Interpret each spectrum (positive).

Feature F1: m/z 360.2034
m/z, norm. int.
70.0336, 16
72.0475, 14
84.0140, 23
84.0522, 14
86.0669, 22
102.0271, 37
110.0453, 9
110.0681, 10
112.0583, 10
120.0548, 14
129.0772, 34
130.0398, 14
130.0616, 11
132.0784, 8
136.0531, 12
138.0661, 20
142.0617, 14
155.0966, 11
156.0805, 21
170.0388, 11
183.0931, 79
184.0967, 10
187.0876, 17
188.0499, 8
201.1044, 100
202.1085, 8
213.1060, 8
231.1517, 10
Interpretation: Low-mass fragments fit 156.0805 C11H10N+, 138.0661 C6H8N3O+, 130.0398 C7H4N3+, 120.0548 C6H6N3+. No confident formula. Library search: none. RT = 2.4 min

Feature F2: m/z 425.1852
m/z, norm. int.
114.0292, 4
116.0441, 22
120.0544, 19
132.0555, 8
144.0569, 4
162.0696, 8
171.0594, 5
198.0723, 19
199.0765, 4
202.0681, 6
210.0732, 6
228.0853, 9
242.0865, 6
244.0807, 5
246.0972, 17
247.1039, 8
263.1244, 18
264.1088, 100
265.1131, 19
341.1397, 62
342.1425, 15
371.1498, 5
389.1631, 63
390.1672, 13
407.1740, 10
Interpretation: Mass differences fit H2O to 407.1740, 2 H2O to 389.1631. Low-mass fragments fit 132.0555 C7H6N3+. No confident formula. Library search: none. RT = 2.5 min

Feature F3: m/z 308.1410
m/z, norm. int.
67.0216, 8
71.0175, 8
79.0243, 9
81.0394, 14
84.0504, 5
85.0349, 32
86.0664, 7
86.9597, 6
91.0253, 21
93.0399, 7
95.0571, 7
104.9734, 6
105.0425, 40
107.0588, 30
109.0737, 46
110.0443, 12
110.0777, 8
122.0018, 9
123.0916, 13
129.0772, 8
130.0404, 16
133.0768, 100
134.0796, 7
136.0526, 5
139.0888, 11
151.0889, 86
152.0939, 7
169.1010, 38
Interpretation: Low-mass fragments fit 169.1010 C13H13+, 123.0916 C7H11N2+. No confident formula. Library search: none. RT = 2.6 min

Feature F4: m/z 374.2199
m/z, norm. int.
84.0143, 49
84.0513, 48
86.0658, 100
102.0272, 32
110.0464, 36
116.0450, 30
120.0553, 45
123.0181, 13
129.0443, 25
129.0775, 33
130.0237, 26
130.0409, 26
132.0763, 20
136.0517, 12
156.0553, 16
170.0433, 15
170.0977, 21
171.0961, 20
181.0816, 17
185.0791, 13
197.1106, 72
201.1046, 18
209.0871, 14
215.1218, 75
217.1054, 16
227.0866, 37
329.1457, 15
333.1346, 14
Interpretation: Low-mass fragments fit 156.0553 C9H6N3+, 129.0443 C8H5N2+, 123.0181 C5H3N2O2+, 120.0553 C6H6N3+. No confident formula. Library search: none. RT = 2.7 min

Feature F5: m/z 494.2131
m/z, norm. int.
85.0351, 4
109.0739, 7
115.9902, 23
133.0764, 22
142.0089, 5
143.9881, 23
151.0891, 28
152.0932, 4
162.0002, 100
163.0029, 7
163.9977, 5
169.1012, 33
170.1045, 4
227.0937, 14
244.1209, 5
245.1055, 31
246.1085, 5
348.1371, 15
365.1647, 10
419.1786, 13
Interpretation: Mass differences fit C2H5NO2 to 419.1786. Low-mass fragments fit 169.1012 C13H13+, 133.0764 C8H9N2+. No confident formula. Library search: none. RT = 2.8 min

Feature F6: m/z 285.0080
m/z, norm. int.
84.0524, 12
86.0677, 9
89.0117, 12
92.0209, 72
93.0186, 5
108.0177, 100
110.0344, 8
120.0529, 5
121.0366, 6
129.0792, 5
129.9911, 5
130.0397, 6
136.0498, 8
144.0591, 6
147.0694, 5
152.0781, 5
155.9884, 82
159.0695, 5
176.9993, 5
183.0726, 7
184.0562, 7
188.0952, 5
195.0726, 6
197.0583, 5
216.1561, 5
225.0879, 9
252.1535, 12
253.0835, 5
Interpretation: No confident formula. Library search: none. RT = 2.8 min

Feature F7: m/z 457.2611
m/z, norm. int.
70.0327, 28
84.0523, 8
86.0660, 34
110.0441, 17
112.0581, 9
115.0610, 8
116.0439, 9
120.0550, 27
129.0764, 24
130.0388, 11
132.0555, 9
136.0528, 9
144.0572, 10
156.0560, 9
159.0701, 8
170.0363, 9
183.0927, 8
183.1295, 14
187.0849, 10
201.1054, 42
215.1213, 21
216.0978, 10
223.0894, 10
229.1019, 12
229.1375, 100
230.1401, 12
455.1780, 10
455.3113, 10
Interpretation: Low-mass fragments fit 132.0555 C7H6N3+, 120.0550 C6H6N3+. No confident formula. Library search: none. RT = 3.0 min

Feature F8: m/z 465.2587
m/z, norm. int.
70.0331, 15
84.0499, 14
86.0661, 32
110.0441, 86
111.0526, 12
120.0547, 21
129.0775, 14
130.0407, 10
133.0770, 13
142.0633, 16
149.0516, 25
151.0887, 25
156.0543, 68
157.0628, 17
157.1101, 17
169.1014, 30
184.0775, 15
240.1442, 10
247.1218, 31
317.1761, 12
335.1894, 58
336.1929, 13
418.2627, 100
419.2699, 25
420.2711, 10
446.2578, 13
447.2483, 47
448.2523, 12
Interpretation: Mass differences fit H2O to 447.2483. Low-mass fragments fit 169.1014 C13H13+. No confident formula. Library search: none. RT = 3.2 min

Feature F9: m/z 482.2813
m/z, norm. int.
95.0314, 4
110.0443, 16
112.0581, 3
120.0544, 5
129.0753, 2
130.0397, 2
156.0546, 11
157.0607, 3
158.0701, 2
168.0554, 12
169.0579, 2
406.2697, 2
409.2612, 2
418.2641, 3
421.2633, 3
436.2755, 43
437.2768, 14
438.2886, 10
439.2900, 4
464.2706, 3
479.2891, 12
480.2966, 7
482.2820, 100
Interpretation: Mass differences fit CO2 to 438.2886, CH2O2 to 436.2755. Low-mass fragments fit 168.0554 C10H6N3+. No confident formula. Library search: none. RT = 3.3 min

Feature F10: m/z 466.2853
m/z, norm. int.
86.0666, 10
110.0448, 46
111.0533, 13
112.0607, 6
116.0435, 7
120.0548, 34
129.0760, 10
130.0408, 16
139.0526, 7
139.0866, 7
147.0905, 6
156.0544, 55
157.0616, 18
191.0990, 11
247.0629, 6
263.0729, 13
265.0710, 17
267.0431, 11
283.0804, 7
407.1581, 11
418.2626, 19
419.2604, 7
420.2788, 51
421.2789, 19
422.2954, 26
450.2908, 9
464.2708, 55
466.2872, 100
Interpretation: Mass differences fit CO2 to 422.2954, CH2O2 to 420.2788. Low-mass fragments fit 139.0866 C7H11N2O+, 120.0548 C6H6N3+. No confident formula. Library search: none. RT = 3.3 min

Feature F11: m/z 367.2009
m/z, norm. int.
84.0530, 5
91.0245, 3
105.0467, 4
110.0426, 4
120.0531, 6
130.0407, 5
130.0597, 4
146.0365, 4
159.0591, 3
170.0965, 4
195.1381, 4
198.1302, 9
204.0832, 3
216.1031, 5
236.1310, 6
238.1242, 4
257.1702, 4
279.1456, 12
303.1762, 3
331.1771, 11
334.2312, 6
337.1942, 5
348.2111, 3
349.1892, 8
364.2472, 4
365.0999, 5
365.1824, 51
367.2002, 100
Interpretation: Tentative composition C22H27N2O3+. A better scan would help confirm this. RT = 3.4 min

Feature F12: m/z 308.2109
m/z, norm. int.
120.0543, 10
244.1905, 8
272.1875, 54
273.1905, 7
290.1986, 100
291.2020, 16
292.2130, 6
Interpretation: Mass differences fit H2O to 290.1986. Candidate ion formulas, none certain: C13H31N3O3P+ (53% of fragment height). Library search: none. RT = 3.4 min

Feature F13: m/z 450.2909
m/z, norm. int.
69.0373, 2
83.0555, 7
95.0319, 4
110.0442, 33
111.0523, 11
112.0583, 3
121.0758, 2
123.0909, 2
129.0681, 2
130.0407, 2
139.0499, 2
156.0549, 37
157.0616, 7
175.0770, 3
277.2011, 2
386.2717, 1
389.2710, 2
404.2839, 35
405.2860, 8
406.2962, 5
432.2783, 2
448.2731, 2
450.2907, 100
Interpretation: Mass differences fit CH2O2 to 404.2839. Low-mass fragments fit 156.0549 C9H6N3+. No confident formula. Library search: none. RT = 3.5 min

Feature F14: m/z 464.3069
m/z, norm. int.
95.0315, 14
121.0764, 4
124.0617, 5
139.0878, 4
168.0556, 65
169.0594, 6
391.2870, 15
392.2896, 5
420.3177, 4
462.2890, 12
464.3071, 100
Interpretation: Low-mass fragments fit 121.0764 C7H9N2+. Candidate ion formulas, none certain: C24H42N5O2S+ (67% of fragment height). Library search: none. RT = 3.5 min

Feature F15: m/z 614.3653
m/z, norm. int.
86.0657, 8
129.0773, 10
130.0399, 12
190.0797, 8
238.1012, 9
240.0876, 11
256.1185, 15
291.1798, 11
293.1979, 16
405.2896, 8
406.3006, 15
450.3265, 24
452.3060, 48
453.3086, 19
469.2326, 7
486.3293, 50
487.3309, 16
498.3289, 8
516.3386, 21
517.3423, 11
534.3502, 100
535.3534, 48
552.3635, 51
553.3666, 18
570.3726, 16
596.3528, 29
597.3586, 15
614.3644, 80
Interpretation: Mass differences fit H2O to 596.3528, CO2 to 570.3726. Low-mass fragments fit 130.0399 C7H4N3+. No confident formula. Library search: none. RT = 3.6 min

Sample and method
Organism: Coprinopsis atramentaria
MS platform: impact HD
Extract: methanol
Setting: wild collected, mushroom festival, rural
Material: mushroom fruiting body tissue
Data set: Mount Pisgah Mushrooms 2019 Samples
Tags: Mushrooms, Mount Pisgah
